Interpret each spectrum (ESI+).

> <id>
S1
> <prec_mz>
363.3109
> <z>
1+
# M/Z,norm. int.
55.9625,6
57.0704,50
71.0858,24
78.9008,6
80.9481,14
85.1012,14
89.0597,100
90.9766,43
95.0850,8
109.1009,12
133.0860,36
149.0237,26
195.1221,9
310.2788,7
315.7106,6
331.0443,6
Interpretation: Likely 3,6,9,12-Tetraoxatetracosan-1-ol, CCCCCCCCCCCCOCCOCCOCCOCCO or a close isomer (C20H42O5, [M+H]+). (p = 0.86). Retention time: 298 s.
Structure candidates for C20H42O5 [M+H]+, most likely first: 3,6,9,12-Tetraoxatetracosan-1-ol, CCCCCCCCCCCCOCCOCCOCCOCCO 86% | something else 14%
Annotated peaks: m/z 57.0704 C4H9+ | m/z 71.0858 C5H11+ | m/z 85.1012 C6H13+ | m/z 95.0850 C7H11+ | m/z 109.1009 C8H13+ | m/z 195.1221 C8H19O5+

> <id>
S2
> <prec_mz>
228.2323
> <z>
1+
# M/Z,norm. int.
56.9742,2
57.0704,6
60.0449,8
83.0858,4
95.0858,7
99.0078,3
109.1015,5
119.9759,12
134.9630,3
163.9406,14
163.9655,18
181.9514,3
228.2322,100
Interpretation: Ion C14H30NO+, likely [M+H]+ of C14H29NO; structure open. Retention time: 299 s.

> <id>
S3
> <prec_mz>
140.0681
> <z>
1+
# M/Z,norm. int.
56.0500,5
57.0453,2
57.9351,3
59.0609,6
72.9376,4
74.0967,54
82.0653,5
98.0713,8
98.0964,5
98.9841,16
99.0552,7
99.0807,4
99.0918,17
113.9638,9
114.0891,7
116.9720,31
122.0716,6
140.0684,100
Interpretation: Fragments with one fitting formula: 99.0552 C4H7N2O+, 98.0713 C4H8N3+, 56.0500 C3H6N+. Retention time: 299 s.

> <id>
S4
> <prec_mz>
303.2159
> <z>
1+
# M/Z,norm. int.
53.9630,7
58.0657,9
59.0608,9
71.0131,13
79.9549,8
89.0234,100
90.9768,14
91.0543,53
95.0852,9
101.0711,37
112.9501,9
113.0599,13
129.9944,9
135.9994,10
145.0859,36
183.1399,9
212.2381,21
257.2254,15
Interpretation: Fragments with one fitting formula: 145.0859 C7H13O3+, 113.0599 C6H9O2+, 101.0711 C4H9N2O+, 95.0852 C7H11+, 91.0543 C7H7+, 89.0234 C3H5O3+, 71.0131 C3H3O2+, 59.0608 C2H7N2+, 58.0657 C3H8N+. Retention time: 300 s.

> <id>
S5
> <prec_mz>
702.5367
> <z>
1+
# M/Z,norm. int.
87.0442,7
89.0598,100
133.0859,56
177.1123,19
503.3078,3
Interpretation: Tentative composition C35H76NO12+. (p = 0.58). Retention time: 301 s.
Structure candidates for C35H72O12 [M+NH4]+, most likely first: CCCCCCCCCCCCCOCCOCCOCCOCCOCCOCCOCCOCCOCCOCCOCCO 41% | something else 59%
Annotated peaks: m/z 87.0442 C4H7O2+ | m/z 89.0598 C4H9O2+ | m/z 133.0859 C6H13O3+ | m/z 177.1123 C8H17O4+

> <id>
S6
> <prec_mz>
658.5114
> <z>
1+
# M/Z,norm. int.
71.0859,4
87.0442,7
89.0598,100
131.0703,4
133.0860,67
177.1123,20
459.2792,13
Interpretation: Ion C33H72NO11+, likely [M+NH4]+ of C33H68O11; structure open. (p = 0.78). Retention time: 303 s.
Structure candidates for C33H68O11 [M+NH4]+, most likely first: C13-Alcohol-10-ethoxylate, CCCCCCCCCCCCCOCCOCCOCCOCCOCCOCCOCCOCCOCCOCCO 23% | CCCCCCCCCCCC(C)OCCOCCOCCOCCOCCOCCOCCOCCOCCOCCO 20% | CC(C)CCCCCCCCCCOCCOCCOCCOCCOCCOCCOCCOCCOCCOCCO 5% | something else 52%
Annotated peaks: m/z 71.0859 C5H11+ | m/z 87.0442 C4H7O2+ | m/z 89.0598 C4H9O2+ | m/z 131.0703 C6H11O3+ | m/z 133.0860 C6H13O3+ | m/z 177.1123 C8H17O4+ | m/z 459.2792 C20H43O11+

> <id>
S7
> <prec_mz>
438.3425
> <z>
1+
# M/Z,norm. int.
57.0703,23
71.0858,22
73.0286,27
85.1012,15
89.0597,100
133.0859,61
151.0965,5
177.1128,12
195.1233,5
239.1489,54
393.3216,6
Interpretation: Ion C22H48NO7+, likely [M+NH4]+ of C22H44O7; structure open. Class: Carboxylic acids and derivatives. (p = 0.85). Retention time: 306 s.
Annotated peaks: m/z 57.0703 C4H9+ | m/z 71.0858 C5H11+ | m/z 73.0286 C3H5O2+ | m/z 85.1012 C6H13+ | m/z 89.0597 C4H9O2+ | m/z 133.0859 C6H13O3+ | m/z 151.0965 C6H15O4+ | m/z 177.1128 C8H17O4+ | m/z 195.1233 C8H19O5+ | m/z 239.1489 C10H23O6+ | m/z 393.3216 C21H45O6+ (CH3NO lost)

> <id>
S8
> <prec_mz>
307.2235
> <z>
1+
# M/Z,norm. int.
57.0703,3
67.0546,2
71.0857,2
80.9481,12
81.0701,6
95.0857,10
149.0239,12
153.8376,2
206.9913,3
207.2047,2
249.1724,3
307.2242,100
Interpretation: Tentative composition C17H32NaO3+. This ion alone may not settle the call. Retention time: 306 s.

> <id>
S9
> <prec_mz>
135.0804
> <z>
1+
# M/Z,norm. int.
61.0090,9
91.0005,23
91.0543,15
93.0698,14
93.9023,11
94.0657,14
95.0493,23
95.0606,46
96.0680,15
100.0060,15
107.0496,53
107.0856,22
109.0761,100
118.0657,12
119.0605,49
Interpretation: Ion formula C9H11O+; adduct and structure open. Retention time: 307 s.

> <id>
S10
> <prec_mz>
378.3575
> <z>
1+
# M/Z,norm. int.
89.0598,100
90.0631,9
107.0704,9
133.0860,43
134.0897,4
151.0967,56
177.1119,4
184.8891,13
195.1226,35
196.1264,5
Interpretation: Tentative composition C21H48NO4+. (p = 0.62). Retention time: 308 s.
Structure candidates for C21H44O4 [M+NH4]+, most likely first: 2-[2-(2-pentadecoxyethoxy)ethoxy]ethanol, CCCCCCCCCCCCCCCOCCOCCOCCO 47% | something else 53%
Annotated peaks: m/z 107.0704 C4H11O3+ | m/z 151.0967 C6H15O4+

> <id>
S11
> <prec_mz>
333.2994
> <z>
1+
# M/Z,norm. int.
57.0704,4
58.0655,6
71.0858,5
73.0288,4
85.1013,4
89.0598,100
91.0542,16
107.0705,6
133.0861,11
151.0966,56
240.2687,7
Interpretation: Tentatively 2-[2-(2-tridecoxyethoxy)ethoxy]ethanol, CCCCCCCCCCCCCOCCOCCOCCO or a related isomer (C19H40O4, [M+H]+). Class: Organooxygen compounds. (p = 0.61). Retention time: 309 s.
Structure candidates for C19H40O4 [M+H]+, most likely first: 2-[2-(2-tridecoxyethoxy)ethoxy]ethanol, CCCCCCCCCCCCCOCCOCCOCCO 61% | 2-[2-[2-(11-methyldodecoxy)ethoxy]ethoxy]ethanol, CC(C)CCCCCCCCCCOCCOCCOCCO 4% | something else 35%
Annotated peaks: m/z 71.0858 C5H11+ | m/z 91.0542 C7H7+ | m/z 107.0705 C4H11O3+ | m/z 151.0966 C6H15O4+

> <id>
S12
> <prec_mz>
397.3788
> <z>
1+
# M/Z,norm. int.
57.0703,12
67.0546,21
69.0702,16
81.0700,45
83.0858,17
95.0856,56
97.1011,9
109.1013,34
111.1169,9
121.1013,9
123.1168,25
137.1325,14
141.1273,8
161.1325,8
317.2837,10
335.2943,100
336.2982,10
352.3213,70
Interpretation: Tentative composition C24H49N2O2+. This ion alone may not settle the call. (p = 0.53). Retention time: 309 s.
Annotated peaks: m/z 57.0703 C4H9+ | m/z 67.0546 C5H7+ | m/z 69.0702 C5H9+ | m/z 81.0700 C6H9+ | m/z 83.0858 C6H11+ | m/z 95.0856 C7H11+ | m/z 97.1011 C7H13+ | m/z 109.1013 C8H13+ | m/z 111.1169 C8H15+ | m/z 121.1013 C9H13+ | m/z 123.1168 C9H15+ | m/z 137.1325 C10H17+ | m/z 141.1273 C9H17O+ | m/z 161.1325 C12H17+ | m/z 352.3213 C22H42NO2+ (C2H7N lost)

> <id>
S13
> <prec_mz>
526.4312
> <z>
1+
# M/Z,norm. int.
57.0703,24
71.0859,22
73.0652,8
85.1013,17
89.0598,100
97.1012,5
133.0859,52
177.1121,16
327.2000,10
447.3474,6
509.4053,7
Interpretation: Tentatively CCCCCCCCCCCCCOCCOCCOCCOCCOCCOCCOCCO or a related isomer (C27H56O8, [M+NH4]+). Class: Organooxygen compounds. (p = 0.70). Retention time: 310 s.
Structure candidates for C27H56O8 [M+NH4]+, most likely first: CCCCCCCCCCCCCOCCOCCOCCOCCOCCOCCOCCO 70% | CC(C)CCCCCCCCCCOCCOCCOCCOCCOCCOCCOCCO 4% | something else 26%
Annotated peaks: m/z 57.0703 C4H9+ | m/z 71.0859 C5H11+ | m/z 73.0652 C4H9O+ | m/z 85.1013 C6H13+ | m/z 97.1012 C7H13+ | m/z 509.4053 C27H57O8+ (NH3 lost)

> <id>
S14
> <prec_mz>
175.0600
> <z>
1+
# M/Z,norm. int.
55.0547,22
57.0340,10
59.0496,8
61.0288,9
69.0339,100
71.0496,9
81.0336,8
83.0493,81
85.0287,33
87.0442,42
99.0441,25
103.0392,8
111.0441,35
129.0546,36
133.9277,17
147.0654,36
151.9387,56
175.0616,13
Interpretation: Ion C7H11O5+, likely [M+H]+ of C7H10O5; structure open. (p = 0.73). Retention time: 311 s.
Structure candidates, most likely first: O=COC1COC2C(O)COC12 as [M+H]+ 41% | [2-(3,4-dihydroxyoxolan-2-yl)-2-hydroxyethyl] formate, O=COCC(O)C1OCC(O)C1O as [M+H-H2O]+ 6% | 3,5,10,11-tetraoxatricyclo[6.2.1.02,6]undecan-7-ol, OC1C2COC(O2)C2OCOC12 as [M+H]+ 6% | something else 47%
Annotated peaks: m/z 55.0547 C4H7+ | m/z 57.0340 C3H5O+ | m/z 59.0496 C3H7O+ | m/z 61.0288 C2H5O2+ | m/z 69.0339 C4H5O+ | m/z 71.0496 C4H7O+ | m/z 81.0336 C5H5O+ (C2H6O4 lost) | m/z 83.0493 C5H7O+ (C2H4O4 lost) | m/z 85.0287 C4H5O2+ (C3H6O3 lost) | m/z 87.0442 C4H7O2+ (C3H4O3 lost) | m/z 99.0441 C5H7O2+ (C2H4O3 lost) | m/z 103.0392 C4H7O3+ (C3H4O2 lost) | m/z 111.0441 C6H7O2+ (CH2O2 + H2O lost) | m/z 129.0546 C6H9O3+ (CH2O2 lost) | m/z 147.0654 C6H11O4+ (CO lost) | m/z 175.0616 C7H11O5+ precursor

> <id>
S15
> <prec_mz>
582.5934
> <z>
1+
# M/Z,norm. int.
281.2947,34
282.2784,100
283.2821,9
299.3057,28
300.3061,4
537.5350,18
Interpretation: Tentatively N-[2-(hexadecanoylamino)ethyl]octadecanamide, CCCCCCCCCCCCCCCCCC(=O)NCCNC(=O)CCCCCCCCCCCCCCC or a related isomer (C36H72N2O2, [M+NH4]+). (p = 0.53). Retention time: 312 s.
Structure candidates for C36H72N2O2 [M+NH4]+, most likely first: N-[2-(hexadecanoylamino)ethyl]octadecanamide, CCCCCCCCCCCCCCCCCC(=O)NCCNC(=O)CCCCCCCCCCCCCCC 53% | something else 47%
Annotated peaks: m/z 281.2947 C18H37N2+ | m/z 282.2784 C18H36NO+ | m/z 299.3057 C18H39N2O+ | m/z 537.5350 C34H69N2O2+ (C2H7N lost)

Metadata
Source given for the study: environmental samples
Acquired on: Q Exactive
Preparation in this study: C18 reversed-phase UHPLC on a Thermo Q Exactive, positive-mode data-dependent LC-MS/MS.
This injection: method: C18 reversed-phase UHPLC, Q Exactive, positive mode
Study: EMP 500 Metabolomics
